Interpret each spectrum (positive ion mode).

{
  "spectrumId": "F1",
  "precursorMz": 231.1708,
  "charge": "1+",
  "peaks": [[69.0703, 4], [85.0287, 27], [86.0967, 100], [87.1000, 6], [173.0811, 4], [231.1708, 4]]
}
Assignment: Assigned ions: 86.0967 C5H12N+, 85.0287 C4H5O2+. C11H23N2O3+; most likely C11H22N2O3 as [M+H]+. No structure assigned. Likely class: Carboxylic acids and derivatives. Retention time: 0.8 min.
Chance of each structure for C11H22N2O3 [M+H]+: 0.11 H-Ile-Val-OH, CCC(C)C(N)C(=O)NC(C(=O)O)C(C)C; 0.05 Leucylvaline, CC(C)CC(N)C(=O)NC(C(=O)O)C(C)C; 0.84 none of these

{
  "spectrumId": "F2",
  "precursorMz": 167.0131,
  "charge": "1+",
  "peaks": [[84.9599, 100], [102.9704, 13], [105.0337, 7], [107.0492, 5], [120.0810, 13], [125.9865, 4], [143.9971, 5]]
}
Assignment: Reads as calcium adduct ion (CaC5H7N2O2+). Retention time: 0.7 min.

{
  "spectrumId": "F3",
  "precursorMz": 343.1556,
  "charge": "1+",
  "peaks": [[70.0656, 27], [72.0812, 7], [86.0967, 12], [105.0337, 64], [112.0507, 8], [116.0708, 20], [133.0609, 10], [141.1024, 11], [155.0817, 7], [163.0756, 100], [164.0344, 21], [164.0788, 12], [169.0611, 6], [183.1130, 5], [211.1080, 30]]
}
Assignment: Tentative formulas, best first: C13H23N6O3S+ (95% of fragment height). Low-mass fragments fit 116.0708 C5H10NO2+, 86.0967 C5H12N+, 70.0656 C4H8N+. Possible markers: 70.0656 (proline immonium). Retention time: 1.0 min.

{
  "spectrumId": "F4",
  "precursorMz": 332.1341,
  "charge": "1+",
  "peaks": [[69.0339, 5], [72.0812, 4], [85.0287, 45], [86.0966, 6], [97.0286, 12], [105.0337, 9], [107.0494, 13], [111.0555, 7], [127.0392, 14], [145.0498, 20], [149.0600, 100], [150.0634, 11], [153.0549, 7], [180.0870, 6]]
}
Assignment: Tentatively O=C(O)Cc1ccc(OC2OC(CO)C(O)C(O)C2O)cc1 or a related isomer (C14H18O8, [M+NH4]+). Retention time: 0.9 min.

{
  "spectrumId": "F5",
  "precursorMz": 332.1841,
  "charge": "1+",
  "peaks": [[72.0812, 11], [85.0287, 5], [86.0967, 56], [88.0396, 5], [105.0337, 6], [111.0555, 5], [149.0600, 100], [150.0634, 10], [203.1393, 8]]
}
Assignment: Low-mass fragments fit 111.0555 C5H7N2O+, 86.0967 C5H12N+, 72.0812 C4H10N+. Possible markers: 86.0967 (leucine or isoleucine immonium). Retention time: 1.0 min.

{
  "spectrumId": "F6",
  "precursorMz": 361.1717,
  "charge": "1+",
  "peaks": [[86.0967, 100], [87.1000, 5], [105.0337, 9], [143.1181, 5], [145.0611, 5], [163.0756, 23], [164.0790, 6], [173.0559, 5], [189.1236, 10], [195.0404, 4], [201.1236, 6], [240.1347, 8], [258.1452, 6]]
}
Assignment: Low-mass fragments fit 173.0559 C6H9N2O4+, 145.0611 C5H9N2O3+, 86.0967 C5H12N+. Retention time: 0.7 min.

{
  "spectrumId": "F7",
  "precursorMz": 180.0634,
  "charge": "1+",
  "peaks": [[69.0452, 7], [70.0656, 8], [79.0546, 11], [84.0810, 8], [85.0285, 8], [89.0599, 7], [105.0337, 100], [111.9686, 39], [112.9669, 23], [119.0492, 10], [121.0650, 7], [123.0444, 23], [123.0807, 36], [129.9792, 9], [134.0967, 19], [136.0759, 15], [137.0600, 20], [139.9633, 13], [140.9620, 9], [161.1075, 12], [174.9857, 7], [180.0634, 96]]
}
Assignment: Ion formula C7H11NNaO3+; adduct and structure open. This ion alone may not settle the call. Retention time: 0.7 min.

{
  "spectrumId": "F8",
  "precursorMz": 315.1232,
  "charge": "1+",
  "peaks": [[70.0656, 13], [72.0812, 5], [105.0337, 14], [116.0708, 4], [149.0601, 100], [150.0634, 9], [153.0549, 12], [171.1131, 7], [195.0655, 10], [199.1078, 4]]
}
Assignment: Low-mass fragments fit 171.1131 C8H15N2O2+, 153.0549 C8H9O3+, 70.0656 C4H8N+. Retention time: 0.7 min.

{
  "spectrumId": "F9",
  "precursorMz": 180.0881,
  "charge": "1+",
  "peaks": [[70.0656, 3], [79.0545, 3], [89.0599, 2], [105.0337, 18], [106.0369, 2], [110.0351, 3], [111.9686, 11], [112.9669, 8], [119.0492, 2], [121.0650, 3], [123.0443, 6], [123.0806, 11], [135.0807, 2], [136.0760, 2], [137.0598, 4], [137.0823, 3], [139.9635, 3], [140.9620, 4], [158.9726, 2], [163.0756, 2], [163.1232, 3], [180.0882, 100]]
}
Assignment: Best ion formula, uncertain: C7H10N5O+. The call may need more than this one scan. Retention time: 0.8 min.

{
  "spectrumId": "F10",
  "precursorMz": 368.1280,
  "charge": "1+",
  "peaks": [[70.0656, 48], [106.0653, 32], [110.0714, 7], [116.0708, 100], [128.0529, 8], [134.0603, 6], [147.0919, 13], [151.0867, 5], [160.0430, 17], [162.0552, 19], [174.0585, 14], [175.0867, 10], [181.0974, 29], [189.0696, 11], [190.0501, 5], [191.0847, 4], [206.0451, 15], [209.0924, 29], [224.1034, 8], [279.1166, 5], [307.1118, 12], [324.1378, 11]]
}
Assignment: C16H22N3O5S+; most likely C16H21N3O5S as [M+H]+. No structure assigned. Likely class: Carboxylic acids and derivatives. Retention time: 0.8 min.
Chance of each structure for C16H21N3O5S [M+H]+: 0.48 CC1(C)SC(C(NC(=O)C(N)c2ccccc2)C(=O)O)NC1C(=O)O; 0.52 none of these

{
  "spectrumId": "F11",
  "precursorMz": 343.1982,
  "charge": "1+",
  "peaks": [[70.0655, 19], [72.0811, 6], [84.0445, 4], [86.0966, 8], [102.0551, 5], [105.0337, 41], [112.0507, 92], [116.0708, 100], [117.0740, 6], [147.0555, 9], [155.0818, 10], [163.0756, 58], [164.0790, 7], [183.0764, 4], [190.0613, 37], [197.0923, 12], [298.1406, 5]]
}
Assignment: Best ion formula, uncertain: C15H27N4O5+. This ion alone may not settle the call. Retention time: 0.9 min.

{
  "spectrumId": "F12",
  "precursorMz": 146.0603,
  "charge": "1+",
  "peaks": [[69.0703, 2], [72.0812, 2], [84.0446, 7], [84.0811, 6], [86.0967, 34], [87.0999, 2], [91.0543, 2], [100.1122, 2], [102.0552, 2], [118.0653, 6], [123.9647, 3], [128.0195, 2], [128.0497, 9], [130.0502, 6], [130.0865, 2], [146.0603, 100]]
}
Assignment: Fragments: 128.0497 C9H6N+, 118.0653 C8H8N+, 91.0543 C7H7+. Ion formula C9H8NO+; adduct and structure open. Possibly formed in the source. Retention time: 0.9 min.

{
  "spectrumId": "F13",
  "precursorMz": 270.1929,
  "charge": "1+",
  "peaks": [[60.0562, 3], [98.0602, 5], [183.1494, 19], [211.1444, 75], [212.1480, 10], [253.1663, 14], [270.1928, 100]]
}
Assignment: Tentatively cyclo(L-Leu-Arg), CC(C)CC1NC(=O)C(CCCNC(=N)N)NC1=O or a related isomer (C12H23N5O2, [M+H]+). Likely class: Carboxylic acids and derivatives. Retention time: 0.9 min.
Chance of each structure for C12H23N5O2 [M+H]+: 0.36 cyclo(L-Leu-Arg), CC(C)CC1NC(=O)C(CCCNC(=N)N)NC1=O; 0.08 CCC(C)C1NC(=O)C(CCCNC(=N)N)NC1=O (in silico); 0.56 none of these

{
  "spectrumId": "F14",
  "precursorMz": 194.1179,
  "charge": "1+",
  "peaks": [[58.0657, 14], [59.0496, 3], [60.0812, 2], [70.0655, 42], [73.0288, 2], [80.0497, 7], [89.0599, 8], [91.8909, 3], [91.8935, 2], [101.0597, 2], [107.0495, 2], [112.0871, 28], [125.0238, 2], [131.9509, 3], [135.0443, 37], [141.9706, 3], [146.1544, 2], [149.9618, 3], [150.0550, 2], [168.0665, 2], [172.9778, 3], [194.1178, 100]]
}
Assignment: Fragments: 135.0443 C8H7O2+, 70.0655 C4H8N+, 58.0657 C3H8N+. C11H16NO2+; most likely C11H15NO2 as [M+H]+. No structure assigned. Retention time: 1.0 min.

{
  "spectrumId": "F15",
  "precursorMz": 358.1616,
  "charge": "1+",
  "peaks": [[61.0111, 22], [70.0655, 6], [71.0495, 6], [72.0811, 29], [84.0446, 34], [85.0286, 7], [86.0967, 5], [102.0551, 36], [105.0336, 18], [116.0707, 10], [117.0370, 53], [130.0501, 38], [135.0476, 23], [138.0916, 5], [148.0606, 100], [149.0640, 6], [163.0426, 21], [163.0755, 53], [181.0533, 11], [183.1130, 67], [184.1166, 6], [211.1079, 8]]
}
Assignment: Best ion formula, uncertain: C15H24N3O7+. This ion alone may not settle the call. Retention time: 0.9 min.

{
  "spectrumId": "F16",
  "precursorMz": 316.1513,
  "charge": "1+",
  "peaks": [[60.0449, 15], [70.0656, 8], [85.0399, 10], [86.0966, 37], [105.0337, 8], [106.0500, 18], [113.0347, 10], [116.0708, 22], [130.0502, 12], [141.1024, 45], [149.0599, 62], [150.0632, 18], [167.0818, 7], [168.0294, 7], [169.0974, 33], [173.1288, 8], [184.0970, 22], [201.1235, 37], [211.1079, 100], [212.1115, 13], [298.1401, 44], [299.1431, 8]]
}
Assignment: Best ion formula, uncertain: C13H22N3O6+. This ion alone may not settle the call. Retention time: 1.0 min.

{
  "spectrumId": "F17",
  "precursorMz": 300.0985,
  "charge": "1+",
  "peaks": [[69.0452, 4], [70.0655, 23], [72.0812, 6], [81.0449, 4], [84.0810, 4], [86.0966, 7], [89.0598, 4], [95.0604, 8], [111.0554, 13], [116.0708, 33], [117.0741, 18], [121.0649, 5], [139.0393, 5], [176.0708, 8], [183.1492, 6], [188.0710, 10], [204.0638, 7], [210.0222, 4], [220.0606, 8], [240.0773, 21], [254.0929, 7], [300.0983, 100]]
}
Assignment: Best ion formula, uncertain: C15H14N3O4+. Retention time: 0.9 min.

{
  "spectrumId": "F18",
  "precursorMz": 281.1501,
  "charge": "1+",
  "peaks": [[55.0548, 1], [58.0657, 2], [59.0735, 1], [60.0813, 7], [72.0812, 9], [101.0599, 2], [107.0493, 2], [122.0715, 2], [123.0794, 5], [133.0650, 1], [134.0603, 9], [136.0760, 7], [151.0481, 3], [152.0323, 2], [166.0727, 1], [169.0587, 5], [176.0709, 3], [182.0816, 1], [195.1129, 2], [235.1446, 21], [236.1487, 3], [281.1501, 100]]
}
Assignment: C14H21N2O4+; most likely C14H20N2O4 as [M+H]+. No structure assigned. A better scan would help confirm this. Retention time: 0.7 min.

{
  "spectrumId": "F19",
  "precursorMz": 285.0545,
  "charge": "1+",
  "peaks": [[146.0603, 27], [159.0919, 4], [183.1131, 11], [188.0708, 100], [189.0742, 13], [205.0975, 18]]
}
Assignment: Likely 3-(1H-indol-3-yl)-2-(sulfoamino)propanoic acid, O=C(O)C(Cc1c[nH]c2ccccc12)NS(=O)(=O)O (C11H12N2O5S, [M+H]+). Retention time: 0.8 min.
Chance of each structure for C11H12N2O5S [M+H]+: 0.70 3-(1H-indol-3-yl)-2-(sulfoamino)propanoic acid, O=C(O)C(Cc1c[nH]c2ccccc12)NS(=O)(=O)O; 0.30 none of these

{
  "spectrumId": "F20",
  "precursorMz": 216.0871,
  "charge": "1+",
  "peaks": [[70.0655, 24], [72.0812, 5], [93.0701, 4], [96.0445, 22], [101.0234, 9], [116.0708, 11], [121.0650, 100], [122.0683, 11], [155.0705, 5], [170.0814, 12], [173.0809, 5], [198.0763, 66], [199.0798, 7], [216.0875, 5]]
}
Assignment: Likely Succinyl-L-proline, O=C(O)CCC(=O)N1CCCC1C(=O)O (C9H13NO5, [M+H]+). Likely class: Carboxylic acids and derivatives. Retention time: 0.9 min.
Chance of each structure for C9H13NO5 [M+H]+: 0.86 Succinyl-L-proline, O=C(O)CCC(=O)N1CCCC1C(=O)O; 0.14 none of these

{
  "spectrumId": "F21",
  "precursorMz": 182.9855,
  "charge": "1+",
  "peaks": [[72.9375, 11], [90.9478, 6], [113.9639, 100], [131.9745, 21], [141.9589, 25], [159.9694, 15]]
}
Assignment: Reads as inorganic or metal-containing ion. Retention time: 1.0 min.

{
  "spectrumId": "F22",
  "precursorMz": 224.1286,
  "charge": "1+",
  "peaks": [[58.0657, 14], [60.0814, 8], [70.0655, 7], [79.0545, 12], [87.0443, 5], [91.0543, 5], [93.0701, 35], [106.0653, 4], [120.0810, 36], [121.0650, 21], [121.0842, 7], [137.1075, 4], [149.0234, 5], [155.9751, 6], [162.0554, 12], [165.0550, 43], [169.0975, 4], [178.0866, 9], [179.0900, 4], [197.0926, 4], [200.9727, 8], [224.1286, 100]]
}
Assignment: Assigned ions: 165.0550 C9H9O3+, 120.0810 C8H10N+, 93.0701 C7H9+. Best ion formula, uncertain: C12H18NO3+. Retention time: 0.7 min.

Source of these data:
Species: Mus musculus
Acquired on: Q Exactive
Study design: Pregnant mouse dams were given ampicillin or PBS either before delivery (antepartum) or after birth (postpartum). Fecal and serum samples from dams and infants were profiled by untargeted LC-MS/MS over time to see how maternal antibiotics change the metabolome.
Sample metadata: material: feces; method: C18 positive mode DDA Q Exactive
Title: Maternal Infant Mouse Antibiotics
Repository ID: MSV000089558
